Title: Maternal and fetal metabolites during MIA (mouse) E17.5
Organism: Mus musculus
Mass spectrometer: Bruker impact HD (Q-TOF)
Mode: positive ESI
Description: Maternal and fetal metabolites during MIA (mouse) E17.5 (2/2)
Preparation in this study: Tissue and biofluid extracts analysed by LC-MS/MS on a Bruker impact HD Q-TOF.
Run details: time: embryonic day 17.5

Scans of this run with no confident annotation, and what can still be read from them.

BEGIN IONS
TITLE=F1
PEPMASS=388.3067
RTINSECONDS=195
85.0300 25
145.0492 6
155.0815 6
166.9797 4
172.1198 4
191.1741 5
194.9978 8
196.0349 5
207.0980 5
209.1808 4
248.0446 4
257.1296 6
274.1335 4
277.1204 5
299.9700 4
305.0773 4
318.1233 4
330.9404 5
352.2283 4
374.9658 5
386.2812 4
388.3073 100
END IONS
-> Small ions: 155.0815 C7H11N2O2+, 145.0492 C6H9O4+.

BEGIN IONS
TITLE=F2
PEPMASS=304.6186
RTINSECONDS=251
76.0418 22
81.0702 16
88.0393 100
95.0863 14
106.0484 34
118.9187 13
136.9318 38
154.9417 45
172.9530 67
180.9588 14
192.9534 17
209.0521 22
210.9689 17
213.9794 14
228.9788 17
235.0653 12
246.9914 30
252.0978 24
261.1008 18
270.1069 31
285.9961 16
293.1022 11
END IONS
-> Small ions: 88.0393 C3H6NO2+, 81.0702 C6H9+.

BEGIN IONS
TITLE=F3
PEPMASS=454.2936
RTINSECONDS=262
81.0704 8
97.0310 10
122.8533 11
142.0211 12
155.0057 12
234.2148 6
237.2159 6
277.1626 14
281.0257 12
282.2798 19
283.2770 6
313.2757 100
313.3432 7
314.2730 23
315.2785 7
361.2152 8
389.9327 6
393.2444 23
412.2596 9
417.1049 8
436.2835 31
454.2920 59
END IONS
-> Composition C21H45NO7P+; not identified further. This scan alone may not settle the call.

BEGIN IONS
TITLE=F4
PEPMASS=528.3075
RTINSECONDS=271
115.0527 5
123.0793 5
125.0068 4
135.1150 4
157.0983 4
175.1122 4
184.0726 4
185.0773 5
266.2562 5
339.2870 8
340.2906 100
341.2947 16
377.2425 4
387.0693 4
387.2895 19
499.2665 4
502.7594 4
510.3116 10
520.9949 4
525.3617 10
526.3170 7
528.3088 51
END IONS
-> Tentative composition C27H47NO7P+. This scan alone may not settle the call.

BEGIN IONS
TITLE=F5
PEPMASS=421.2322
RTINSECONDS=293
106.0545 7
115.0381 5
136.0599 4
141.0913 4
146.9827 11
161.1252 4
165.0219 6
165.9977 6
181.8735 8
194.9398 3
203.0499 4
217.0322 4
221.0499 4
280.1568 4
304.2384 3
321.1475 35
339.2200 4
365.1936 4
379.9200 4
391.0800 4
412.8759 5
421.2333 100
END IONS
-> Tentative composition C18H39NaO7P+.

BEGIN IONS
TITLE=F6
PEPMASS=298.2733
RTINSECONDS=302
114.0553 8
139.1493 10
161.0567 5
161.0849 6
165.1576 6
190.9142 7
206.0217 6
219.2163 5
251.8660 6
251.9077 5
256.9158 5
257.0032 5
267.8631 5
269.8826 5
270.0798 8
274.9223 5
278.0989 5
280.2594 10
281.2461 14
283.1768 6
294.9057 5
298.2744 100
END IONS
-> Tentative composition C18H36NO2+.

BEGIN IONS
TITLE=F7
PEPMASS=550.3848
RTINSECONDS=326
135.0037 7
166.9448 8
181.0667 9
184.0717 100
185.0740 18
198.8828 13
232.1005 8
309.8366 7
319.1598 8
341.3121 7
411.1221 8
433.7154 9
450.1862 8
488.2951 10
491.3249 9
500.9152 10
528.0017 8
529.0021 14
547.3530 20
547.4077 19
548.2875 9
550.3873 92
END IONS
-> Tentative composition C28H57NO7P+. This scan alone may not settle the call.

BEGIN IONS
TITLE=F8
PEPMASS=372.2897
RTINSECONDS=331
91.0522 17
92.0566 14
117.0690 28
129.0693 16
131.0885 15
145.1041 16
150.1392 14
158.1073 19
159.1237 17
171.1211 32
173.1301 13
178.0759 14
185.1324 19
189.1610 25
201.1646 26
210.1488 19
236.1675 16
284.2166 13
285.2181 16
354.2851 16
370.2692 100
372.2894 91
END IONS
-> Tentative composition C24H38NO2+. Much of the strong signal is not assigned to this ion.

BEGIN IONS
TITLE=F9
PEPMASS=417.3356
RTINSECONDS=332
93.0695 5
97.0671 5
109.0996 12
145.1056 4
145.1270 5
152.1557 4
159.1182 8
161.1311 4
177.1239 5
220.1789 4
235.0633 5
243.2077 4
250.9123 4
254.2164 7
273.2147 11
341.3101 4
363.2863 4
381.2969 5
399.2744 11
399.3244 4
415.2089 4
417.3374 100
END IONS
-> Precursor loses H2O to 399.3244. Small ions: 93.0695 C7H9+.

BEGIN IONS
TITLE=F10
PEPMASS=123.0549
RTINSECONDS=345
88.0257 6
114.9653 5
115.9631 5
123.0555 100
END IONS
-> Tentative composition C6H7N2O+. This scan alone may not settle the call.

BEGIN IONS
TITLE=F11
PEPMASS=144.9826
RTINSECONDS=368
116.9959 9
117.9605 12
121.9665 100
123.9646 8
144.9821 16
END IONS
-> Reads as inorganic or metal-containing ion. Estimated probability 0.80.

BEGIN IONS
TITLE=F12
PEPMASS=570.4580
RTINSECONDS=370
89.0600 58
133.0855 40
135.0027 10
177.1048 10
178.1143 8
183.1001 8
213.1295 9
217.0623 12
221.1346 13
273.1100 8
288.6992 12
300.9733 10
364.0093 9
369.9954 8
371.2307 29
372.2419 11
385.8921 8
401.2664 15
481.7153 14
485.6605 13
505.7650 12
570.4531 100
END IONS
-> Small ions: 133.0855 C6H13O3+, 89.0600 C4H9O2+.

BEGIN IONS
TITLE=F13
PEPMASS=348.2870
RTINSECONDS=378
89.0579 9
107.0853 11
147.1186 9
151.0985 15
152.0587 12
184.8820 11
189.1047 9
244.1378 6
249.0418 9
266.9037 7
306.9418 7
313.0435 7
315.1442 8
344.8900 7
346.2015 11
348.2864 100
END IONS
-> Tentative composition C20H39NNaO2+. This ion alone may not settle the call.

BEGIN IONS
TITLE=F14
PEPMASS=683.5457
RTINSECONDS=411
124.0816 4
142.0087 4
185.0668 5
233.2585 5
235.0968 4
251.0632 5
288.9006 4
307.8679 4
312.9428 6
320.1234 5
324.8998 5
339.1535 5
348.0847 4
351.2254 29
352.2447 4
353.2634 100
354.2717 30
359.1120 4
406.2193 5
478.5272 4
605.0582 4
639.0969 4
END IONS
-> Tentative composition C38H76NaO8+. This ion alone may not settle the call.

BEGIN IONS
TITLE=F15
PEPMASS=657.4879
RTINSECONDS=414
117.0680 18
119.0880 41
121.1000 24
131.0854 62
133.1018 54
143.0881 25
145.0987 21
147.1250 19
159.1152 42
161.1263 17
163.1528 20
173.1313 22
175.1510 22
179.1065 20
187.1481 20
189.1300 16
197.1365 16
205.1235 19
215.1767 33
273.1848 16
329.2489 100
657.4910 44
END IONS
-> Tentative composition C44H65O4+.

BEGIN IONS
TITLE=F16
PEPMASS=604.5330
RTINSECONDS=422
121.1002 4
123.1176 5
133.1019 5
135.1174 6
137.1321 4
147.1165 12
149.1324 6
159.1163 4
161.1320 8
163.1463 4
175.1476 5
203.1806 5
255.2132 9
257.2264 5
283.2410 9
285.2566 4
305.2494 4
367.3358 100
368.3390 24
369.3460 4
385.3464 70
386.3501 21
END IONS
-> Small ions: 161.1320 C12H17+, 149.1324 C11H17+, 147.1165 C11H15+.

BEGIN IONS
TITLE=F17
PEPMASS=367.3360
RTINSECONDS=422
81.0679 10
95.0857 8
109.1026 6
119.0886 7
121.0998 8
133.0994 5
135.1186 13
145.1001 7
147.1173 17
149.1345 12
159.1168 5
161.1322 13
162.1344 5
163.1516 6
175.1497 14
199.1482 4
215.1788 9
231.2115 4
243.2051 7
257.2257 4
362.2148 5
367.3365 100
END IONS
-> Composition C27H43+; not identified further.

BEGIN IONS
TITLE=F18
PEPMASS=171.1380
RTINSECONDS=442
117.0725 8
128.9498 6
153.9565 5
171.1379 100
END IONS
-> Tentative composition C10H19O2+.

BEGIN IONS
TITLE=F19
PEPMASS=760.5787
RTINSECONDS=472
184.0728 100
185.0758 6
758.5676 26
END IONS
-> A weak lead: PC 34:2, C42H80NO8P, [M+H]+. The selected precursor is its M+2 isotope peak. Estimated probability 0.64.

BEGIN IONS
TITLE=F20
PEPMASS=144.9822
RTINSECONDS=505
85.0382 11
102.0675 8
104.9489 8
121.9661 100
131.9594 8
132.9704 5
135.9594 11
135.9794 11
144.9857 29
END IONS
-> Tentative composition C5H2N2NaS+. Much of the strong signal is not assigned to this ion.

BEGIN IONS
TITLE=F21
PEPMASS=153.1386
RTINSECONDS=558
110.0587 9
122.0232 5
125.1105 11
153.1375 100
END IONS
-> Tentative composition C9H17N2+.

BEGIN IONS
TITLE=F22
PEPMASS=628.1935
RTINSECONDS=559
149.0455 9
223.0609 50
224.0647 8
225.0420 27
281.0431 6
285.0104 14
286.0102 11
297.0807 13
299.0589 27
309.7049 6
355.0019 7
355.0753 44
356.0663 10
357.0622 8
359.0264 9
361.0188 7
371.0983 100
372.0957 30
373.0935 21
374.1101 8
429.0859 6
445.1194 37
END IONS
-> Reads as siloxane background ion. Estimated probability 0.95.
